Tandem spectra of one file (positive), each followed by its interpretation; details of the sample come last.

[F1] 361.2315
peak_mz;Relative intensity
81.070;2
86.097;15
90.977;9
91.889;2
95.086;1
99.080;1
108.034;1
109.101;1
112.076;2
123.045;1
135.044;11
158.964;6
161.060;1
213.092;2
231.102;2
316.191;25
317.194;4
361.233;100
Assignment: Small ions: 123.045 C7H7O2+, 112.076 C6H10NO+, 109.101 C8H13+, 99.080 C6H11O+, 95.086 C7H11+, 86.097 C5H12N+, 81.070 C6H9+. No confident formula. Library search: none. Elutes at 305 s.

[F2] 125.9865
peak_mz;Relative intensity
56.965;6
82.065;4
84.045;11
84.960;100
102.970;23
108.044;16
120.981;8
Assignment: Likely calcium adduct ion: CaC3H4NO2+. Elutes at 306 s.

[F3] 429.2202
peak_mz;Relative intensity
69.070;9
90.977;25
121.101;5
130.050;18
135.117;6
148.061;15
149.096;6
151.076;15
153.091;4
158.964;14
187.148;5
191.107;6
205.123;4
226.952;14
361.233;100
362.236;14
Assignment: Small ions: 149.096 C10H13O+, 148.061 C5H10NO4+, 135.117 C10H15+, 130.050 C5H8NO3+, 69.070 C5H9+. No confident formula. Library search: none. Elutes at 307 s.

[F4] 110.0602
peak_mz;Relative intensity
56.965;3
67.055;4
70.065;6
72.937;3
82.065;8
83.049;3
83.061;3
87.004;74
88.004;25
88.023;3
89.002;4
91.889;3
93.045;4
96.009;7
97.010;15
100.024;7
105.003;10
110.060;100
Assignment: The ion is C6H8NO+. This ion alone may not settle the call. Some main peaks are unassigned, so the spectrum may be mixed. Elutes at 308 s.

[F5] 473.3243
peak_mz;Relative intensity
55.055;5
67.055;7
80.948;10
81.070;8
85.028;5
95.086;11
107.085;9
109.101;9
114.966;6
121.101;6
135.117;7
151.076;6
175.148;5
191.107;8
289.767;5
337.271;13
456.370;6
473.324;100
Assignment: [M+Na]+ of C27H46O5; best candidate, uncertain: trihydroxycholestanoic acid, CC(CCCC(C)C1CCC2C3C(O)CC4CC(O)CCC4(C)C3CC(O)C12C)C(=O)O. Likely class: Steroids and steroid derivatives. This ion alone may not settle the call. Elutes at 308 s.
Peak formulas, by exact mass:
473.324: precursor
337.271: C19H38NaO3+
191.107: C12H15O2+
175.148: C13H19+
151.076: C9H11O2+
135.117: C10H15+
121.101: C9H13+
109.101: C8H13+
107.085: C8H11+
95.086: C7H11+
85.028: C4H5O2+
81.070: C6H9+
67.055: C5H7+
55.055: C4H7+

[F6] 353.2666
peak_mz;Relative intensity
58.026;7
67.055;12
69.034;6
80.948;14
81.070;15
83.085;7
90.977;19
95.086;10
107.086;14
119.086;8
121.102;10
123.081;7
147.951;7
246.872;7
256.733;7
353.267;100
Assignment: Ion formula probably C19H38NaO4+. This ion alone may not settle the call. Elutes at 309 s.
Peak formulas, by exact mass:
353.267: precursor
123.081: C8H11O+
121.102: C9H13+
119.086: C9H11+
107.086: C8H11+
95.086: C7H11+
83.085: C6H11+
81.070: C6H9+
69.034: C4H5O+
67.055: C5H7+

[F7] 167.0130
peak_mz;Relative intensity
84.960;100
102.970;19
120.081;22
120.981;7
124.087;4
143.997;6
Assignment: Likely calcium adduct ion: CaC5H7N2O2+. Elutes at 309 s.

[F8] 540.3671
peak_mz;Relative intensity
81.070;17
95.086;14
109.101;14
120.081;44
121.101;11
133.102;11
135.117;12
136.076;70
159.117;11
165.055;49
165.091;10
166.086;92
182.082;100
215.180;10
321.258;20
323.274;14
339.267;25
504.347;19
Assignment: [M+H]+ of C33H49NO5; a weak lead is tyrosinolithocholic acid, CC(CCC(=O)NC(Cc1ccc(O)cc1)C(=O)O)C1CCC2C3CCC4CC(O)CCC4(C)C3CCC12C or something close to it. Likely class: Steroids and steroid derivatives. Elutes at 309 s.
Structure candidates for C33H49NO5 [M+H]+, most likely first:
tyrosinolithocholic acid, CC(CCC(=O)NC(Cc1ccc(O)cc1)C(=O)O)C1CCC2C3CCC4CC(O)CCC4(C)C3CCC12C (0.32)
CC(CCC(=O)NC(Cc1ccc(O)cc1)C(=O)O)C1CCC2C3C(O)CC4CCCCC4(C)C3CCC12C (in silico) (0.04)
none of these (0.64)
Peak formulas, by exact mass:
504.347: C33H46NO3+ (2 H2O lost)
323.274: C24H35+
321.258: C24H33+
215.180: C16H23+
182.082: C9H12NO3+
166.086: C9H12NO2+
165.091: C10H13O2+
165.055: C9H9O3+
159.117: C12H15+
136.076: C8H10NO+
135.117: C10H15+
133.102: C10H13+
121.101: C9H13+
120.081: C8H10N+
109.101: C8H13+
95.086: C7H11+
81.070: C6H9+

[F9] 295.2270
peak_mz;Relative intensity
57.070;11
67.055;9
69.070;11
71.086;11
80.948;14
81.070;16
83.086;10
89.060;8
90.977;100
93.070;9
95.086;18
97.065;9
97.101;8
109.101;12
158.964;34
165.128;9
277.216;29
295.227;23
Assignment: Likely formula C18H30O3 ([M+H]+, ion C18H31O3+). Some main peaks are unassigned, so the spectrum may be mixed. Elutes at 309 s.

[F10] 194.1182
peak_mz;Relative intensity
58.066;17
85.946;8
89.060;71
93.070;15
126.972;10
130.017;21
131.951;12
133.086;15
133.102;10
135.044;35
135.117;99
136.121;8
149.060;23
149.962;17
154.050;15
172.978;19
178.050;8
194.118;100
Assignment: Ion formula probably C11H16NO2+. Elutes at 310 s.
Structure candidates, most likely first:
(3-carboxyphenyl)methyl-trimethylazanium, C[N+](C)(C)Cc1cccc(C(=O)O)c1 as [M]+ (0.30)
(4-carboxyphenyl)methyl-trimethylazanium, C[N+](C)(C)Cc1ccc(C(=O)O)cc1 as [M]+ (0.17)
1,3-Benzodioxolylbutanamine, CCC(N)Cc1ccc2c(c1)OCO2 as [M+H]+ (0.07)
none of these (0.46)
Peak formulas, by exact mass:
194.118: precursor
149.060: C9H9O2+ (C2H7N lost)
135.117: C10H15+ (CHNO2 lost)
135.044: C8H7O2+ (C3H9N lost)
133.102: C10H13+ (CH3NO2 lost)
93.070: C7H9+
58.066: C3H8N+

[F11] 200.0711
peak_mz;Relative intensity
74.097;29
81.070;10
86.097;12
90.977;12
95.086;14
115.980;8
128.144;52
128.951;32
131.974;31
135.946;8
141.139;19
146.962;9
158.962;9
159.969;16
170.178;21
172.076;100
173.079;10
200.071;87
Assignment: Ion formula probably C12H10NO2+. The call may need more than this one scan. Elutes at 311 s.

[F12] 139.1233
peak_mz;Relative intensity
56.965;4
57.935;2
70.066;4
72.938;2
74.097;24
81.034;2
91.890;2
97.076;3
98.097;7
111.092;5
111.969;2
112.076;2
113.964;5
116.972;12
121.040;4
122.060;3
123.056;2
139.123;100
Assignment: Ion formula probably C8H15N2+. The call may need more than this one scan. Elutes at 312 s.
Peak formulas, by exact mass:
139.123: precursor
111.092: C6H11N2+ (C2H4 lost)
98.097: C6H12N+ (C2H3N lost)
97.076: C5H9N2+ (C3H6 lost)
74.097: C4H12N+ (C4H3N lost)
70.066: C4H8N+ (C4H7N lost)

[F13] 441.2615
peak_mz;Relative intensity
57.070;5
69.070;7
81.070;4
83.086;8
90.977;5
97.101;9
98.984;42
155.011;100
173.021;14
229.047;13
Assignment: Tentatively the lipid LPG O-14:1 (C20H41O8P, [M+H]+). Elutes at 313 s.
Peak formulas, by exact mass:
229.047: C6H14O7P+
173.021: C3H10O6P+
155.011: C3H8O5P+
98.984: H4O4P+
97.101: C7H13+
83.086: C6H11+
81.070: C6H9+
69.070: C5H9+
57.070: C4H9+

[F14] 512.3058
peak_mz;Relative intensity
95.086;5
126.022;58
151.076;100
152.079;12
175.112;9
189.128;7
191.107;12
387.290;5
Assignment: Likely formula C27H45NO6S ([M+H]+, ion C27H46NO6S+). Elutes at 313 s.
Structure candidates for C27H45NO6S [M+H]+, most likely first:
Cc1c(O)cc2c(c1C)OC(C)(CCCC(C)CCCC(C)CCC(=O)NCCS(=O)(=O)O)CC2 (in silico) (0.17)
none of these (0.83)
Peak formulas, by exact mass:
387.290: C25H39O3+
191.107: C12H15O2+
189.128: C13H17O+
175.112: C12H15O+
151.076: C9H11O2+
126.022: C2H8NO3S+
95.086: C7H11+

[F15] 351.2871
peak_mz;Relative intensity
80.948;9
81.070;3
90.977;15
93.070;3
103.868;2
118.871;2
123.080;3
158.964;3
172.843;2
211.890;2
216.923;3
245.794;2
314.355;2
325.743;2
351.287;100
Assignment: Small ions: 123.080 C8H11O+, 93.070 C7H9+, 81.070 C6H9+. No confident formula. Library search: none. Elutes at 313 s.

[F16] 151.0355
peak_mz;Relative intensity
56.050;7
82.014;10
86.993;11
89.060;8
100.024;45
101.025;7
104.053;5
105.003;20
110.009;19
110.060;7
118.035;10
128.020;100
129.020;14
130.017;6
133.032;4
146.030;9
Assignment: Likely magnesium adduct ion: MgC5H7N2O2+. Elutes at 313 s.

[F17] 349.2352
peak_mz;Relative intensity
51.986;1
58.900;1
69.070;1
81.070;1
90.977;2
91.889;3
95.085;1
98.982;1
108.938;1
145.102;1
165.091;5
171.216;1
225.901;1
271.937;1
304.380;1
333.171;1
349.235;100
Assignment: The ion is C19H34NaO4+. This ion alone may not settle the call. Elutes at 314 s.

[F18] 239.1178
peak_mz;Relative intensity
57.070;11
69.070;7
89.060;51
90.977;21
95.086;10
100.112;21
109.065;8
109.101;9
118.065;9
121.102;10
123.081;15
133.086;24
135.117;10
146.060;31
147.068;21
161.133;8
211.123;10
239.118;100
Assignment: Ion formula probably C15H15N2O+. A better scan would help confirm this. Elutes at 315 s.

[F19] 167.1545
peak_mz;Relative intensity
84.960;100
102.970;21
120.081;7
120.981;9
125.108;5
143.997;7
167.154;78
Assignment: Ion formula probably C10H19N2+. The call may need more than this one scan. Some main peaks are unassigned, so the spectrum may be mixed. Elutes at 315 s.

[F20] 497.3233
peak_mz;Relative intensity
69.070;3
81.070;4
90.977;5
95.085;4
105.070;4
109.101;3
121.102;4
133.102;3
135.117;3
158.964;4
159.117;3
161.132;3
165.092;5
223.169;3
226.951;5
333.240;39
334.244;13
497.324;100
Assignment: Small ions: 165.092 C10H13O2+, 161.132 C12H17+, 159.117 C12H15+, 135.117 C10H15+, 133.102 C10H13+, 121.102 C9H13+, 109.101 C8H13+, 105.070 C8H9+, 95.085 C7H11+, 81.070 C6H9+, 69.070 C5H9+. No confident formula. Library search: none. Elutes at 317 s.

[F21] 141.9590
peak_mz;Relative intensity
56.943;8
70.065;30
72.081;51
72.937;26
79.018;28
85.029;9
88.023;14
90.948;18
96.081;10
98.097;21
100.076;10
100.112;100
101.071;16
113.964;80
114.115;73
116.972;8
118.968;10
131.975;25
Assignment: Neutral losses: CO to 113.964. No confident formula. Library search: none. Elutes at 318 s.

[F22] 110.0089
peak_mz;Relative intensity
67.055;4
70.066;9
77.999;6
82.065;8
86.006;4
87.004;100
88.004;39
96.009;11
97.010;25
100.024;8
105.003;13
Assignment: Likely magnesium adduct ion: MgC3H4NO2+. A better scan would help confirm this. Elutes at 318 s.

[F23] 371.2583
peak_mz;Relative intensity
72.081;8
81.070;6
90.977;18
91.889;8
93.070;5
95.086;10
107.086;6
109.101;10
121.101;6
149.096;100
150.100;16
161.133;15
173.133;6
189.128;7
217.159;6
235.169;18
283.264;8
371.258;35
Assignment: Likely formula C24H34O3 ([M+H]+, ion C24H35O3+). Elutes at 321 s.
Structure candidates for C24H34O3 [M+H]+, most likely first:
CC(=CCCC1(C)CCc2c(C)cc(C)c(C)c2O1)CCC=C(C)C(=O)O (in silico) (0.14)
COc1ccc(CC=C(C)CCC=C(C)CC2CC(C)C(=O)O2)c(C)c1C (in silico) (0.05)
none of these (0.81)
Peak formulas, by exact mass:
371.258: precursor
235.169: C15H23O2+
217.159: C15H21O+
189.128: C13H17O+
173.133: C13H17+
161.133: C12H17+
149.096: C10H13O+
121.101: C9H13+
109.101: C8H13+
107.086: C8H11+
95.086: C7H11+
93.070: C7H9+
81.070: C6H9+

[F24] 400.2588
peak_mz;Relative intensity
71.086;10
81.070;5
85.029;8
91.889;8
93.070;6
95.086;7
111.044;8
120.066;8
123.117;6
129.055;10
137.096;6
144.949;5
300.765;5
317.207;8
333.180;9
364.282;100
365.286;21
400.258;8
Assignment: Neutral losses: HCl to 364.282. Small ions: 137.096 C9H13O+, 129.055 C6H9O3+, 123.117 C9H15+, 120.066 C4H10NO3+, 111.044 C6H7O2+, 95.086 C7H11+, 93.070 C7H9+, 85.029 C4H5O2+, 81.070 C6H9+, 71.086 C5H11+. No confident formula. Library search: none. Elutes at 322 s.

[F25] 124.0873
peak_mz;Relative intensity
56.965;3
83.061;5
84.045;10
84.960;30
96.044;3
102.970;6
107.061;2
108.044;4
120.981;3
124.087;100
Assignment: Ion formula probably C6H10N3+. The call may need more than this one scan. Elutes at 322 s.

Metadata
Species: Homo sapiens
Acquired on: Q Exactive
Preparation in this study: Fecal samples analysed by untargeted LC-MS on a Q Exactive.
Material: feces
Clinical group: inflammatory bowel disease
Dataset: IBD Stool Samples Metabolomics
